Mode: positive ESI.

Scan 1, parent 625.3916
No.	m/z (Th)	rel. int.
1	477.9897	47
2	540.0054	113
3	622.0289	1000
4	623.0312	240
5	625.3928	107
Tentative composition C32H58NaO10+. Another ion of the same compound would help confirm this. Much of the strong signal is not assigned to this ion. Eluted at 556 s.

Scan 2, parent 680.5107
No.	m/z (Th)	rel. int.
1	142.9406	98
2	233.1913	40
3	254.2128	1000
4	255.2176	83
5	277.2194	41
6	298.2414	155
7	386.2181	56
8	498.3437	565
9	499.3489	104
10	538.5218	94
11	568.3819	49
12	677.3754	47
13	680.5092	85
Ranked ion formulas (unconfirmed): C39H70NO8+ (63% of fragment height). Top candidate: [M+H]+ of C39H69NO8. If C39H70NO8+: assigned ions: 498.3437 C27H48NO7+, 386.2181 C19H32NO7+, 298.2414 C17H32NO3+, 277.2194 C18H29O2+, 254.2128 C15H28NO2+, 233.1913 C16H25O+. Eluted at 549 s.

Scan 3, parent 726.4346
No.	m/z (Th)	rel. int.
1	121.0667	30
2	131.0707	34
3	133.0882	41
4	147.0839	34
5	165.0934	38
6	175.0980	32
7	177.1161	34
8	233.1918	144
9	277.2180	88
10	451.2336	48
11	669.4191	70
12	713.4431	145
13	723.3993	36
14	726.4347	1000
By mass alone: 121.0667 C8H9O+. Eluted at 531 s.

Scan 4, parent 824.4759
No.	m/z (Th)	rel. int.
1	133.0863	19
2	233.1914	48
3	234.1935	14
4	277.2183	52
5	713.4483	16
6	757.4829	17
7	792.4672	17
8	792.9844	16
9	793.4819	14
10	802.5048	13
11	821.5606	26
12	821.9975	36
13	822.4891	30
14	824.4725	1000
Unknown. Eluted at 525 s.

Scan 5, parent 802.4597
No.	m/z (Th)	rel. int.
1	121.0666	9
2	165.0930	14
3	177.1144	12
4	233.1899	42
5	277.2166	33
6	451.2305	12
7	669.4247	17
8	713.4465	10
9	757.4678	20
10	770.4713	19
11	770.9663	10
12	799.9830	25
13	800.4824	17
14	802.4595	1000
By mass alone: 165.0930 C10H13O2+, 121.0666 C8H9O+. Eluted at 527 s.

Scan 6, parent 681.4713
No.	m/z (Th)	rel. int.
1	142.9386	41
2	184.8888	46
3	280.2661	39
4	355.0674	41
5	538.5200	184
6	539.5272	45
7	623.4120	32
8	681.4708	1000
Tentative composition C40H66NaO7+. Another ion of the same compound would help confirm this. Eluted at 563 s.

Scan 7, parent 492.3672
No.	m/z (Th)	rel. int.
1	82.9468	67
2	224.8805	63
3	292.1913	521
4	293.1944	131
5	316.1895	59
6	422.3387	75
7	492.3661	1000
Ion C27H51NNaO5+, likely [M+Na]+ of C27H51NO5; structure open. Likely class: Carboxylic acids and derivatives. This scan alone may not settle the call. Confidence 0.73. Eluted at 514 s.
Annotated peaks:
  m/z 292.1913 C15H27NNaO3+
  m/z 492.3661 precursor

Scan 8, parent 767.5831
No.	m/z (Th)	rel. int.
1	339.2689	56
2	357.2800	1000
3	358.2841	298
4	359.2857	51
[M+H]+ of C48H78O7; a weak lead is CC(CCC(=O)OC1CCC2(C)C(CCC3C2CC(O)C2(C)C(C(C)CCC(=O)O)CCC32)C1)C1CCC2C3CCC4CC(O)CCC4(C)C3CC(O)C12C or something close to it. Confidence 0.52. Eluted at 528 s.
Annotated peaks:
  m/z 339.2689 C24H35O+
  m/z 357.2800 C24H37O2+
Structure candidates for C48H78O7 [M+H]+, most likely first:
  0.12 CC(CCC(=O)OC1CCC2(C)C(C1)CC(O)C1C2CCC2(C)C(C(C)CCC(=O)O)CCC12)C1CCC2C3C(O)CC4CC(O)CCC4(C)C3CCC12C
  0.08 CC(CCC(=O)OC1CCC2(C)C(CCC3C2CC(O)C2(C)C(C(C)CCC(=O)O)CCC32)C1)C1CCC2C3CCC4CC(O)CCC4(C)C3CC(O)C12C
  0.03 CC(CCC(=O)O)C1CCC2C3C(O)CC4CC(OC(=O)CCC(C)C5CCC6C7CCC8CC(O)CCC8(C)C7CC(O)C56C)CCC4(C)C3CCC12C
  0.03 CC(CCC(=O)OC1CCC2(C)C(C1)CC(O)C1C2CCC2(C)C(C(C)CCC(=O)O)CCC12)C1CCC2C3CC(O)C4CC(O)CCC4(C)C3CCC12C
  0.03 CC(CCC(=O)OC1CC2CC(O)CCC2(C)C2CCC3(C)C(C(C)CCC(=O)O)CCC3C12)C1CCC2C3C(O)CC4CC(O)CCC4(C)C3CCC12C
  0.71 none of these

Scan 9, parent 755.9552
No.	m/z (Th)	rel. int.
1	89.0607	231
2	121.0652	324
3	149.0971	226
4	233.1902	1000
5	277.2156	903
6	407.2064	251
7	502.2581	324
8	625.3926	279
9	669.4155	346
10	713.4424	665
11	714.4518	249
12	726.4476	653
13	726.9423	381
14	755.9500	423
By mass alone: 89.0607 C4H9O2+. Possible markers: 89.0607 (polyethylene glycol unit). Eluted at 530 s.

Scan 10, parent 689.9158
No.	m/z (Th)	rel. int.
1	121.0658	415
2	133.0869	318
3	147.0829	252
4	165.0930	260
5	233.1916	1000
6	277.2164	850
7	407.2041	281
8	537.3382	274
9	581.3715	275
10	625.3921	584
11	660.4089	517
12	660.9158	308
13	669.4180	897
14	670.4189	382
By mass alone: 165.0930 C10H13O2+. Eluted at 535 s.

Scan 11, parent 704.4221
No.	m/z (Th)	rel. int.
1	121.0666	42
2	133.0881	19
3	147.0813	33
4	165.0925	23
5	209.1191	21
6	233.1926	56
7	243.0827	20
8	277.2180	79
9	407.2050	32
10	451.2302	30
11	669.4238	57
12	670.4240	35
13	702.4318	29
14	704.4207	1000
By mass alone: 121.0666 C8H9O+. Eluted at 532 s.

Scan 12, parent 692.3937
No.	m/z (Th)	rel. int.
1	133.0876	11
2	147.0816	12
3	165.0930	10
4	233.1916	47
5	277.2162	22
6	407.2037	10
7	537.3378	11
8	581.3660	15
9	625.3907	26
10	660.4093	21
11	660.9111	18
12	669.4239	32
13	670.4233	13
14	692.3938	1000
By mass alone: 165.0930 C10H13O2+. Eluted at 535 s.

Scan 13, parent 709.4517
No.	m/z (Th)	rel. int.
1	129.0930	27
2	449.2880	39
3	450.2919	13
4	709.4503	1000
The ion is C37H66NaO11+. Another ion of the same compound would help confirm this. Eluted at 471 s.

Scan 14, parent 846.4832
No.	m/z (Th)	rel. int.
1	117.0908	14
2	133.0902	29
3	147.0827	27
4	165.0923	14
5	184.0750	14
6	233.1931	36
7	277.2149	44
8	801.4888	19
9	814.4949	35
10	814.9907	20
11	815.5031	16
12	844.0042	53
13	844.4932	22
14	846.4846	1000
Not annotated. Eluted at 523 s.

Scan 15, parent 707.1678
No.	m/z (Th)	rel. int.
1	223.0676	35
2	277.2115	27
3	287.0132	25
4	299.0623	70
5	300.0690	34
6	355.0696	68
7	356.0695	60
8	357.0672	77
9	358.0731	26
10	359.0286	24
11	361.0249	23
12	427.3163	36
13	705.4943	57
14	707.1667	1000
Likely siloxane background ion. This scan alone may not settle the call. Confidence 0.93. Eluted at 558 s.

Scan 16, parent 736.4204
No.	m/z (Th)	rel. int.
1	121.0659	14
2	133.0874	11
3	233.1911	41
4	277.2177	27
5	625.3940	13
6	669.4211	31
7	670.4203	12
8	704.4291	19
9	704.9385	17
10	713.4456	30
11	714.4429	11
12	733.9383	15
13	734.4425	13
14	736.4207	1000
By mass alone: 121.0659 C8H9O+. Eluted at 532 s.

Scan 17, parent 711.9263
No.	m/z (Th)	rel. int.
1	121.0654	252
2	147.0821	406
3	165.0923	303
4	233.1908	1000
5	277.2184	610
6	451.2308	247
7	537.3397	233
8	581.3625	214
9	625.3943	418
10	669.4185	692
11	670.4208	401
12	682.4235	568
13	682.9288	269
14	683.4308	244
No confident match or formula. Eluted at 533 s.

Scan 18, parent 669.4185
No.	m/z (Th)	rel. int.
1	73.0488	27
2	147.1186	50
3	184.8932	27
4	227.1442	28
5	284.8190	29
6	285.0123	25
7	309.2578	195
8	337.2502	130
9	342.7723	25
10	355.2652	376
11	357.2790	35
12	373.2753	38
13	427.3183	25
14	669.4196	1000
Ion C34H62NaO11+, likely [M+Na]+ of C34H62O11; structure open. Another ion of the same compound would help confirm this. Confidence 0.82. Eluted at 560 s.
Annotated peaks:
  m/z 147.1186 C11H15+
  m/z 227.1442 C16H19O+
  m/z 357.2790 C22H38NaO2+
  m/z 373.2753 C22H38NaO3+
  m/z 669.4196 precursor

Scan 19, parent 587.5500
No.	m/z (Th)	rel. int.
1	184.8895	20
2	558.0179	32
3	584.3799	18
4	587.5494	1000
The ion is C36H72N2NaO2+. Another ion of the same compound would help confirm this. Eluted at 563 s.

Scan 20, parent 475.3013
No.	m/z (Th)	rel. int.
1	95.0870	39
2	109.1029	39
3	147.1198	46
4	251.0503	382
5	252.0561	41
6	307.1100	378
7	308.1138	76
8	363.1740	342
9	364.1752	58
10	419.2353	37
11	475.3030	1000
Ion C28H44O4P+, likely [M+H]+ of C28H43O4P; structure open. Confidence 0.90. Eluted at 473 s.
Annotated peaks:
  m/z 95.0870 C7H11+
  m/z 109.1029 C8H13+
  m/z 307.1100 C16H20O4P+
  m/z 363.1740 C20H28O4P+
  m/z 419.2353 C24H36O4P+ (C4H8 lost)
  m/z 475.3030 precursor
Structure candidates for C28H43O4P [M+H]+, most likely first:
  0.30 bis(2,4-ditert-butylphenyl) hydrogen phosphate, CC(C)(C)c1ccc(OP(=O)(O)Oc2ccc(C(C)(C)C)cc2C(C)(C)C)c(C(C)(C)C)c1
  0.07 bis(2,6-ditert-butylphenyl) hydrogen phosphate, CC(C)(C)c1cccc(C(C)(C)C)c1OP(=O)(O)Oc1c(C(C)(C)C)cccc1C(C)(C)C
  0.04 CC(C)(C)CC(C)(C)c1ccc(OP(=O)(O)Oc2ccc(C(C)(C)CC(C)(C)C)cc2)cc1
  0.03 bis(3,5-ditert-butylphenyl) hydrogen phosphate, CC(C)(C)c1cc(OP(=O)(O)Oc2cc(C(C)(C)C)cc(C(C)(C)C)c2)cc(C(C)(C)C)c1
  0.56 none of these

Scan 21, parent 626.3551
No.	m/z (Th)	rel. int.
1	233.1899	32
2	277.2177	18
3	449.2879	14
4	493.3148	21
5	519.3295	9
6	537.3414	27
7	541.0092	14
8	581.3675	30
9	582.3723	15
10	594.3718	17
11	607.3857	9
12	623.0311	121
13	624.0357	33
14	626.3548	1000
Tentative composition C32H52NO11+. This scan alone may not settle the call. Eluted at 540 s.

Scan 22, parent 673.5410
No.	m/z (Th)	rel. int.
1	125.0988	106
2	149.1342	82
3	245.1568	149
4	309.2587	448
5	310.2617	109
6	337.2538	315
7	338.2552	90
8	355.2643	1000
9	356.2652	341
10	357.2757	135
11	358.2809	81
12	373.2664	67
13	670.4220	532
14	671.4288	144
[M+H]+ of C42H72O6; probably CCCCCCCCC=CCCCCCCCC(=O)OC1CCC2(C)C(C1)CC(O)C1C2CC(O)C2(C)C(C(C)CCC(=O)O)CCC12 or a near isomer. This scan alone may not settle the call. Confidence 0.74. Eluted at 560 s.
Annotated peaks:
  m/z 149.1342 C11H17+
  m/z 245.1568 C16H21O2+
  m/z 309.2587 C23H33+
  m/z 337.2538 C24H33O+
  m/z 355.2643 C24H35O2+

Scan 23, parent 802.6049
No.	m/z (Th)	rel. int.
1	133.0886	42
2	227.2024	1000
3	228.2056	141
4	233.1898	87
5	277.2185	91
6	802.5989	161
[M+NH4]+ of C44H80O11; probably CCCCCCCCCCCC(=O)OCCOCCOCCOCCOCCOCCOCCOCCOCCOc1ccc(CCCCCCCC)cc1 or a near isomer. Confidence 0.75. Eluted at 567 s.
Annotated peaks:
  m/z 227.2024 C14H27O2+
  m/z 277.2185 C18H29O2+
Structure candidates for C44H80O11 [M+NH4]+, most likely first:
  0.75 CCCCCCCCCCCC(=O)OCCOCCOCCOCCOCCOCCOCCOCCOCCOc1ccc(CCCCCCCC)cc1
  0.25 none of these

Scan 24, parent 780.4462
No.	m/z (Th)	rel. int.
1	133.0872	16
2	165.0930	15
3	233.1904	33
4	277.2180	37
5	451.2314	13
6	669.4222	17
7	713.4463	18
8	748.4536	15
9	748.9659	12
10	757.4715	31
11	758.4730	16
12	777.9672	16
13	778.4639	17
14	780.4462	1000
Unknown. Eluted at 527 s.

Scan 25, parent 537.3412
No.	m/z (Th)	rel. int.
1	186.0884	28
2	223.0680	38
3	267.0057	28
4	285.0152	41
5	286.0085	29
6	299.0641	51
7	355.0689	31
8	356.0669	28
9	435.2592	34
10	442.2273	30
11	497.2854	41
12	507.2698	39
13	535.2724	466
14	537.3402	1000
Tentative composition C28H50NaO8+. Another ion of the same compound would help confirm this. Eluted at 496 s.

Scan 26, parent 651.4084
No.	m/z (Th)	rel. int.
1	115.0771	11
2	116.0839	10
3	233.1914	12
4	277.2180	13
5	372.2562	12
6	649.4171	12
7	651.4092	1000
Tentatively CCCCCCCCc1ccc(OCCOCCOCCOCCOCCOCCOCCOCCOC(=O)CCC)cc1 (C34H60O10, [M+Na]+). Likely class: Benzene and substituted derivatives. Another ion of the same compound would help confirm this. Confidence 0.62. Eluted at 461 s.
Annotated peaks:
  m/z 115.0771 C6H11O2+
  m/z 233.1914 C16H25O+
  m/z 277.2180 C18H29O2+
  m/z 651.4092 precursor

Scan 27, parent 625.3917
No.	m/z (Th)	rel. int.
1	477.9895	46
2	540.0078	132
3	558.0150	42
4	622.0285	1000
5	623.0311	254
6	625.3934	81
Tentative composition C32H58NaO10+. Another ion of the same compound would help confirm this. Much of the strong signal is not assigned to this ion. Eluted at 520 s.

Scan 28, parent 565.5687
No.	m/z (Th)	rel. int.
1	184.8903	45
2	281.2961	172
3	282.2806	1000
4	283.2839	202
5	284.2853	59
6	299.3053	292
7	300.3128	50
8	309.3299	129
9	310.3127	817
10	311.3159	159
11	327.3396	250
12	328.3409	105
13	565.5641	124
[M+H]+ of C36H72N2O2; probably N-[2-(hexadecanoylamino)ethyl]octadecanamide, CCCCCCCCCCCCCCCCCC(=O)NCCNC(=O)CCCCCCCCCCCCCCC or a near isomer. Likely class: Fatty Acyls. Confidence 0.73. Eluted at 561 s.
Annotated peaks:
  m/z 281.2961 C18H37N2+
  m/z 282.2806 C18H36NO+
  m/z 309.3299 C20H41N2+
  m/z 310.3127 C20H40NO+
  m/z 327.3396 C20H43N2O+
  m/z 565.5641 precursor
Structure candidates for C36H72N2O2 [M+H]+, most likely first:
  0.73 N-[2-(hexadecanoylamino)ethyl]octadecanamide, CCCCCCCCCCCCCCCCCC(=O)NCCNC(=O)CCCCCCCCCCCCCCC
  0.27 none of these

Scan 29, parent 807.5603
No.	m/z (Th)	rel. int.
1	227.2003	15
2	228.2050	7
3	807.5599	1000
The ion is C44H80NaO11+. Another ion of the same compound would help confirm this. Eluted at 566 s.

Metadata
Sample origin: Homo sapiens
Instrument: maXis
Preparation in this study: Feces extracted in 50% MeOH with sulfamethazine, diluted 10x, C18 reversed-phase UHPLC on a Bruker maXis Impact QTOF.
Run details: treatment: with buffer; material: feces; clinical group: HIV infection with opioid and methamphetamine addiction; method: C18 RP-UHPLC, Bruker maXis Impact; extract: 50% methanol
Data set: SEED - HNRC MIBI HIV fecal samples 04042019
